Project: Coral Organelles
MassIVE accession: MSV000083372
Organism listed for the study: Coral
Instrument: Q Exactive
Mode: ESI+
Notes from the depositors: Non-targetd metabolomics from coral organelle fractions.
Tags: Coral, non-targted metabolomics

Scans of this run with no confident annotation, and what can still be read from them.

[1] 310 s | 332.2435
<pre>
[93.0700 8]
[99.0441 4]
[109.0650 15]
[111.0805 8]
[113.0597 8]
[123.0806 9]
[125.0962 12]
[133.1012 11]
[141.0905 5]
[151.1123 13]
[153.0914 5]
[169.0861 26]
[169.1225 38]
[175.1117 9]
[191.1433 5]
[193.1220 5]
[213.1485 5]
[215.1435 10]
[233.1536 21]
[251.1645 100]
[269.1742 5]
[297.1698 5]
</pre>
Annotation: Ion C17H34NO5+, likely [M+NH4]+ of C17H30O5; structure open. Estimated probability 0.78.
Assigned peaks: 269.1742: C15H25O4+; 251.1645: C15H23O3+; 233.1536: C15H21O2+; 215.1435: C15H19O+; 213.1485: C12H21O3+; 175.1117: C12H15O+; 169.1225: C10H17O2+; 169.0861: C9H13O3+; 153.0914: C9H13O2+; 151.1123: C10H15O+; 141.0905: C8H13O2+; 133.1012: C10H13+; 125.0962: C8H13O+; 113.0597: C6H9O2+; 111.0805: C7H11O+; 109.0650: C7H9O+; 99.0441: C5H7O2+; 93.0700: C7H9+

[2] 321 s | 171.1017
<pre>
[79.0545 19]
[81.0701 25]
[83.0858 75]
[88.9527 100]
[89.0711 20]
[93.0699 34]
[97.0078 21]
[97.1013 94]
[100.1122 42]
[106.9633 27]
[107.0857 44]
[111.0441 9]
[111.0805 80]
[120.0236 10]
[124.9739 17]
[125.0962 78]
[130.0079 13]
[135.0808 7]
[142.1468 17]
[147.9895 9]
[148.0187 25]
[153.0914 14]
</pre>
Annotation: Ion formula C9H15O3+; adduct and structure open. Estimated probability 1.00.
Assigned peaks: 153.0914: C9H13O2+; 135.0808: C9H11O+; 125.0962: C8H13O+; 111.0805: C7H11O+; 111.0441: C6H7O2+; 107.0857: C8H11+; 97.1013: C7H13+; 93.0699: C7H9+; 83.0858: C6H11+; 81.0701: C6H9+; 79.0545: C6H7+
Candidates, with the chance of each: 0.21 Azelaic acid, O=C(O)CCCCCCCC(=O)O as [M+H-H2O]+; 0.06 oxecane-2,10-dione, O=C1CCCCCCCC(=O)O1 as [M+H]+; 0.73 other

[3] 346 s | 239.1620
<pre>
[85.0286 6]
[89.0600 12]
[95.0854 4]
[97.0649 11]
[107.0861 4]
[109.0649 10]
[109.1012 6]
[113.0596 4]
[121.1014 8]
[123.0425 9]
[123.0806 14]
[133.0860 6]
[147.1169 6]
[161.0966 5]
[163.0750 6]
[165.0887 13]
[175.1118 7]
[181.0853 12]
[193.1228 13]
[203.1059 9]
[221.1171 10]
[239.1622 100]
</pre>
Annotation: Best ion formula, uncertain: C12H24NaO3+. The call may need more than this one scan. Estimated probability 0.74.
Assigned peaks: 239.1622: C12H24NaO3+ precursor; 165.0887: C8H14NaO2+; 147.1169: C11H15+; 121.1014: C9H13+; 113.0596: C6H9O2+; 109.1012: C8H13+; 109.0649: C7H9O+; 107.0861: C8H11+; 97.0649: C6H9O+; 95.0854: C7H11+; 85.0286: C4H5O2+

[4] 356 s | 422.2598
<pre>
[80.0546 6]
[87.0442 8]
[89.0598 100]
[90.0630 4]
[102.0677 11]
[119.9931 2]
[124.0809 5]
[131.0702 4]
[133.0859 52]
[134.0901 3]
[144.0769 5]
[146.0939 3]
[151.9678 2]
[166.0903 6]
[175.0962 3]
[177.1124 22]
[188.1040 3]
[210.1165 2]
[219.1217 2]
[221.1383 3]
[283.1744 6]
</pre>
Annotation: By mass alone: 144.0769 C5H10N3O2+, 133.0859 C6H13O3+, 89.0598 C4H9O2+, 87.0442 C4H7O2+.

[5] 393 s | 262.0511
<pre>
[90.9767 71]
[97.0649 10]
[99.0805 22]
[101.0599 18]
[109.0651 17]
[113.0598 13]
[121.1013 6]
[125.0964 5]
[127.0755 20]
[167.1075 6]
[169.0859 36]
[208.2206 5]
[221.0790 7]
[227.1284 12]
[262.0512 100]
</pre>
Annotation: By mass alone: 127.0755 C7H11O2+, 113.0598 C6H9O2+, 109.0651 C7H9O+, 101.0599 C5H9O2+, 99.0805 C6H11O+, 97.0649 C6H9O+.

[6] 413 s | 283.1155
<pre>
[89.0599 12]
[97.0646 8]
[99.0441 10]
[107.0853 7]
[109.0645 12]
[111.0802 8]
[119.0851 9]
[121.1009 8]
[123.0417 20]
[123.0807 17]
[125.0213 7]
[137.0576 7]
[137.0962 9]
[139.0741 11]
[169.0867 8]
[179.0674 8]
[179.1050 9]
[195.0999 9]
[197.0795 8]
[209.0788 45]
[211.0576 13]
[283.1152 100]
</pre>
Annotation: Best ion formula, uncertain: C12H20NaO6+. Estimated probability 0.86.
Assigned peaks: 283.1152: C12H20NaO6+ precursor; 211.0576: C8H12NaO5+; 209.0788: C9H14NaO4+; 197.0795: C8H14NaO4+; 195.0999: C9H16NaO3+; 179.1050: C9H16NaO2+; 179.0674: C8H12NaO3+; 169.0867: C9H13O3+; 139.0741: C6H12NaO2+; 137.0962: C9H13O+; 137.0576: C6H10NaO2+; 125.0213: C4H6NaO3+; 121.1009: C9H13+; 119.0851: C9H11+; 111.0802: C7H11O+; 109.0645: C7H9O+; 107.0853: C8H11+; 99.0441: C5H7O2+; 97.0646: C6H9O+; 89.0599: C4H9O2+
Candidates for C12H20O6 [M+Na]+, with the chance of each: 0.25 1,2,3-tripropanoylglycerol, CCC(=O)OCC(COC(=O)CC)OC(=O)CC; 0.08 1-[2,3-bis(2-oxopropoxy)propoxy]propan-2-one, CC(=O)COCC(COCC(C)=O)OCC(C)=O; 0.67 other

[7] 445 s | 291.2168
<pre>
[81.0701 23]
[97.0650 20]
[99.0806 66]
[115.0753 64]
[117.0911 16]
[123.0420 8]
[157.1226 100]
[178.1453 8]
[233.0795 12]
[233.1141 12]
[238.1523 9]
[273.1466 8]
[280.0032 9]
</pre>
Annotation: Ion C15H31O5+, likely [M+H]+ of C15H30O5; structure open. Estimated probability 0.89.
Assigned peaks: 157.1226: C9H17O2+; 117.0911: C6H13O2+; 115.0753: C6H11O2+; 99.0806: C6H11O+; 97.0650: C6H9O+; 81.0701: C6H9+
Candidates for C15H30O5 [M+H]+, with the chance of each: 0.30 C=CCOCC(C)OCC(C)OCC(C)OCC(C)O; 0.24 C=CCOCC(CC)(CO)COCC(CC)(CO)CO; 0.46 other

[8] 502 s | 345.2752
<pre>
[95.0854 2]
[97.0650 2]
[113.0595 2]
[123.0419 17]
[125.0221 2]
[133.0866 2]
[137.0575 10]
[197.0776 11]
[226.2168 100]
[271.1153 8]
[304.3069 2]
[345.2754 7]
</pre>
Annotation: Tentative formulas, best first: C18H37N2O4+, score 0.37.

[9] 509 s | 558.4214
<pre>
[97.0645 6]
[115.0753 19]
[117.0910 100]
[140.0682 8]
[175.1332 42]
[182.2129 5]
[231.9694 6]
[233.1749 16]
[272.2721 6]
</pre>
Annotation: Tentatively PPG (9), CC(O)COC(C)COC(C)COC(C)COC(C)COC(C)COC(C)COC(C)COC(C)CO (C27H56O10, [M+NH4]+). Likely class: Organooxygen compounds. Estimated probability 0.66.
Assigned peaks: 233.1749: C12H25O4+; 175.1332: C9H19O3+; 117.0910: C6H13O2+; 115.0753: C6H11O2+; 97.0645: C6H9O+
Candidates for C27H56O10 [M+NH4]+, with the chance of each: 0.66 PPG (9), CC(O)COC(C)COC(C)COC(C)COC(C)COC(C)COC(C)COC(C)COC(C)CO; 0.34 other

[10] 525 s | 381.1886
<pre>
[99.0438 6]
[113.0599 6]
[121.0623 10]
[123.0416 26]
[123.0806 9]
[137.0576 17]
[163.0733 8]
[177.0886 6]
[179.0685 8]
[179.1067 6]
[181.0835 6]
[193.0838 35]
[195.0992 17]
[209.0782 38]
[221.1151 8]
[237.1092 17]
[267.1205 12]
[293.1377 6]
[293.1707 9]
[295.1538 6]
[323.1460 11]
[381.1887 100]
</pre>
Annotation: Ion C18H30NaO7+, likely [M+Na]+ of C18H30O7; structure open. A better scan would help confirm this. Estimated probability 0.90.
Assigned peaks: 381.1887: C18H30NaO7+ precursor; 323.1460: C15H24NaO6+; 295.1538: C16H23O5+; 267.1205: C12H20NaO5+; 237.1092: C11H18NaO4+; 221.1151: C11H18NaO3+; 209.0782: C9H14NaO4+; 195.0992: C9H16NaO3+; 193.0838: C9H14NaO3+; 181.0835: C8H14NaO3+; 179.1067: C11H15O2+; 179.0685: C8H12NaO3+; 177.0886: C9H14NaO2+; 163.0733: C8H12NaO2+; 137.0576: C6H10NaO2+; 121.0623: C6H10NaO+; 113.0599: C6H9O2+; 99.0438: C5H7O2+

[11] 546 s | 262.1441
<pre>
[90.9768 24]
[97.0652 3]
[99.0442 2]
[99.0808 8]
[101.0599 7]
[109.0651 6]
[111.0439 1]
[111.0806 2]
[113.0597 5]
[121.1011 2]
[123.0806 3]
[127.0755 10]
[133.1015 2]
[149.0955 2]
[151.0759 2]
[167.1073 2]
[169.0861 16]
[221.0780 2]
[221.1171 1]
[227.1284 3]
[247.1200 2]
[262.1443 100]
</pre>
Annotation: Best ion formula, uncertain: C15H20NO3+. Estimated probability 0.81.
Assigned peaks: 262.1443: C15H20NO3+ precursor; 221.1171: C13H17O3+; 169.0861: C9H13O3+; 167.1073: C10H15O2+; 151.0759: C9H11O2+; 149.0955: C10H13O+; 133.1015: C10H13+; 127.0755: C7H11O2+; 121.1011: C9H13+; 113.0597: C6H9O2+; 111.0806: C7H11O+; 111.0439: C6H7O2+; 109.0651: C7H9O+; 101.0599: C5H9O2+; 99.0808: C6H11O+; 99.0442: C5H7O2+; 97.0652: C6H9O+

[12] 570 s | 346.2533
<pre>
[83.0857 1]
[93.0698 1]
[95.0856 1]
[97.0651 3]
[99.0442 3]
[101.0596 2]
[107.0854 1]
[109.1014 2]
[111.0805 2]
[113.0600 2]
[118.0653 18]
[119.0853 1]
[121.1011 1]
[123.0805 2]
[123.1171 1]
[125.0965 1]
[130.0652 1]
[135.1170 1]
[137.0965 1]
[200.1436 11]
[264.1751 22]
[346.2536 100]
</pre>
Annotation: Tentative formulas, best first: C25H32N+, score 0.51. Assuming C25H32N+: fragments: 264.1751 C19H22N+, 200.1436 C14H18N+, 130.0652 C9H8N+, 123.1171 C9H15+, 121.1011 C9H13+, 118.0653 C8H8N+, 109.1014 C8H13+, 107.0854 C8H11+, 95.0856 C7H11+, 93.0698 C7H9+, 83.0857 C6H11+.

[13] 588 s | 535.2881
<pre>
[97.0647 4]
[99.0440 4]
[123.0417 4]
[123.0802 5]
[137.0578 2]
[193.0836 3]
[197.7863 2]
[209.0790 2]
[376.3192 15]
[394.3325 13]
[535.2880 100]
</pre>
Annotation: Best ion formula, uncertain: C27H44NaO9+.

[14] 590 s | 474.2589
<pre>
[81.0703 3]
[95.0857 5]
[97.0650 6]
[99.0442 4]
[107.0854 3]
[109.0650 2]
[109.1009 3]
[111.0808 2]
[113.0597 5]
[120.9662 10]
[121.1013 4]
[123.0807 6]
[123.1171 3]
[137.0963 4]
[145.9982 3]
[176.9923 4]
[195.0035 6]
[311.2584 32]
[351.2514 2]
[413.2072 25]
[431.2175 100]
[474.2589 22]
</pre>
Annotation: Ion C21H42NNaO7P+, likely [M+Na]+ of C21H42NO7P; structure open. Likely class: Glycerophospholipids. Estimated probability 0.96.
Assigned peaks: 474.2589: C21H42NNaO7P+ precursor; 431.2175: C19H37NaO7P+; 413.2072: C19H35NaO6P+; 311.2584: C19H35O3+; 195.0035: C3H9NaO6P+; 176.9923: C3H7NaO5P+; 113.0597: C6H9O2+; 97.0650: C6H9O+; 95.0857: C7H11+

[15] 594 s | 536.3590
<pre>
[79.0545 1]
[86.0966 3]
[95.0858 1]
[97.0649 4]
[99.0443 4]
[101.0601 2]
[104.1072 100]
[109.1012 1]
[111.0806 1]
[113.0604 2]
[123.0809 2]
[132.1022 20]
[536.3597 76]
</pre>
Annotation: Tentative formulas, best first: C30H50NO7+, score 0.88. Assuming C30H50NO7+: main product ions: 132.1022 C6H14NO2+, 104.1072 C5H14NO+, 97.0649 C6H9O+.

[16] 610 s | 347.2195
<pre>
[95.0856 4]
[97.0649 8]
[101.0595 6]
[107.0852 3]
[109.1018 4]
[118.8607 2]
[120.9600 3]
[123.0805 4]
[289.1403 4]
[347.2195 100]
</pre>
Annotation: Ion C19H32NaO4+, likely [M+Na]+ of C19H32O4; structure open. Another ion of the same compound would help confirm this. Estimated probability 0.88.
Assigned peaks: 347.2195: C19H32NaO4+ precursor; 109.1018: C8H13+; 107.0852: C8H11+; 101.0595: C5H9O2+; 97.0649: C6H9O+; 95.0856: C7H11+

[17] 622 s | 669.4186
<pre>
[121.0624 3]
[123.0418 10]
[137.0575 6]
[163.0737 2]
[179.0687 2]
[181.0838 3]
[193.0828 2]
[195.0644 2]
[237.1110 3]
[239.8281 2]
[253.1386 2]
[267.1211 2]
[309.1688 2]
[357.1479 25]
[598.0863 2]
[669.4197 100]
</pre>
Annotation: Ion formula C34H62NaO11+; adduct and structure open. Another ion of the same compound would help confirm this.

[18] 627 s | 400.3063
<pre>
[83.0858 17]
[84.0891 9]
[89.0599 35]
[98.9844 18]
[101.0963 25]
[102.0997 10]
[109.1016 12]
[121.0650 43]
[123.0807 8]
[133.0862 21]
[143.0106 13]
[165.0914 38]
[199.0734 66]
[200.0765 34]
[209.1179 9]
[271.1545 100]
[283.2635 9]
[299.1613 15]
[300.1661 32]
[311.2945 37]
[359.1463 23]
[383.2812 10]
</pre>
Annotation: [M+NH4]+ of C22H38O5; a weak lead is Triton X-45(n=4), CC(C)(C)CC(C)(C)c1ccc(OCCOCCOCCOCCO)cc1 or something close to it. Estimated probability 0.51.
Assigned peaks: 311.2945: C20H39O2+; 283.2635: C18H35O2+; 271.1545: C14H23O5+; 209.1179: C12H17O3+; 165.0914: C10H13O2+; 121.0650: C8H9O+; 109.1016: C8H13+; 101.0963: C6H13O+; 83.0858: C6H11+
Candidates for C22H38O5 [M+NH4]+, with the chance of each: 0.35 Triton X-45(n=4), CC(C)(C)CC(C)(C)c1ccc(OCCOCCOCCOCCO)cc1; 0.65 other

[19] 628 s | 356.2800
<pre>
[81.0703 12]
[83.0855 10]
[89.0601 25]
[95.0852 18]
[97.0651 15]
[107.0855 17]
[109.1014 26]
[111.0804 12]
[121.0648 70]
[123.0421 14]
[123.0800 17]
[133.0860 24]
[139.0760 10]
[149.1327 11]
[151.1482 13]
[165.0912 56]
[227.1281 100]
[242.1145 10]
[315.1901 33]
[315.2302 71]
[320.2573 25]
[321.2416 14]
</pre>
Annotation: Ion C20H38NO4+, likely [M+NH4]+ of C20H34O4; structure open. Estimated probability 0.85.
Assigned peaks: 227.1281: C12H19O4+; 165.0912: C10H13O2+; 151.1482: C11H19+; 149.1327: C11H17+; 139.0760: C8H11O2+; 121.0648: C8H9O+; 111.0804: C7H11O+; 109.1014: C8H13+; 107.0855: C8H11+; 97.0651: C6H9O+; 95.0852: C7H11+; 83.0855: C6H11+; 81.0703: C6H9+
Candidates for C20H34O4 [M+NH4]+, with the chance of each: 0.17 aphidicolin, CC1(CO)C(O)CCC2(C)C1CCC1CC3CC12CCC3(O)CO; 0.03 CC1(C)C2CCC1(C)C(O)(OOC1(O)CC3CCC1(C)C3(C)C)C2; 0.80 other

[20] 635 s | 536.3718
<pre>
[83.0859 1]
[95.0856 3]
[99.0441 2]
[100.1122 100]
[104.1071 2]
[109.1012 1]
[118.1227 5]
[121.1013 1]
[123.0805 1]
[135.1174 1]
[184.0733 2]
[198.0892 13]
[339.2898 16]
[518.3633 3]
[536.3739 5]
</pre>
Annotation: Probably LPC 19:1, C27H54NO7P, as [M+H]+. Estimated probability 0.71.
Assigned peaks: 536.3739: C27H55NO7P+ precursor; 339.2898: C21H39O3+; 198.0892: C6H17NO4P+; 118.1227: C6H16NO+; 100.1122: C6H14N+

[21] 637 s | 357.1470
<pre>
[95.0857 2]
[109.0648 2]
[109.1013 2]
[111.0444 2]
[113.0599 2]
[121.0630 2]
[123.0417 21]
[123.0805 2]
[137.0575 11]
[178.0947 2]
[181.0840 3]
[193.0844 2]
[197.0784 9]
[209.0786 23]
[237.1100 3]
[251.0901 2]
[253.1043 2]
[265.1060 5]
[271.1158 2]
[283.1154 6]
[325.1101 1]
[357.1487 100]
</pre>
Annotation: By mass alone: 113.0599 C6H9O2+, 111.0444 C6H7O2+, 109.1013 C8H13+, 109.0648 C7H9O+, 95.0857 C7H11+.

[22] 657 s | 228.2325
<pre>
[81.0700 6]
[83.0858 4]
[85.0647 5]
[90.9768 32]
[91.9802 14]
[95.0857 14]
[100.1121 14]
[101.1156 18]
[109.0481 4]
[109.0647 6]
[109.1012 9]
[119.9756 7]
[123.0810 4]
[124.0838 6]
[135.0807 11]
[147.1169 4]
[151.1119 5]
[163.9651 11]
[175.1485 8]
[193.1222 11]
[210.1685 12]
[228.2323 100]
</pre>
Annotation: Best ion formula, uncertain: C14H30NO+. The call may need more than this one scan.
